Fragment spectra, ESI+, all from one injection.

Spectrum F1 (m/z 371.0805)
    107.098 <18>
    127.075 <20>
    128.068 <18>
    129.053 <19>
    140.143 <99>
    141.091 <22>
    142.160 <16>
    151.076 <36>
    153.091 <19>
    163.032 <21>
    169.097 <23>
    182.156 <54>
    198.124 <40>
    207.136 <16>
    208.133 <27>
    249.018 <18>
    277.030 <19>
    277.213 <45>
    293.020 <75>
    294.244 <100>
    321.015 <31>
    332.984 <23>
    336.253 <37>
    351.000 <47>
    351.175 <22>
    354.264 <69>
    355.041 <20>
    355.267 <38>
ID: Small ions: 142.160 C9H20N+, 140.143 C9H18N+. No formula scored well. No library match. Elutes at 494 s.

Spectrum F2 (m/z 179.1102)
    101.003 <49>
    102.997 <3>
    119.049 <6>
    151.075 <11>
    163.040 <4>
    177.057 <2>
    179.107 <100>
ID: C11H15O2+; most likely C11H14O2 as [M+H]+. No structure assigned. Elutes at 494 s.

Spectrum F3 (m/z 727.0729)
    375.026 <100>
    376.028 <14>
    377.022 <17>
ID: Ranked ion formulas (unconfirmed): C32H24O18P+ (100% of fragment height). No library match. Elutes at 495 s.

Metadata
Mass spectrometer: Maxis II HD Bruker q-TOF
Study design: A spectral library dataset of NIH natural products plate 15 acquired with different MS/MS precursor filtering (isolation) windows from 0.5 to 10 Da. The design tests how window width affects acquisition; blanks are included.
Preparation in this study: Natural product library plate 15 injected at 5 or 10 uL; Bruker Maxis II HD q-TOF, data-dependent MS/MS with varied filtering windows.
Sample metadata: method: filtering window 5 Da; material: NIH natural products library plate 15
Dataset: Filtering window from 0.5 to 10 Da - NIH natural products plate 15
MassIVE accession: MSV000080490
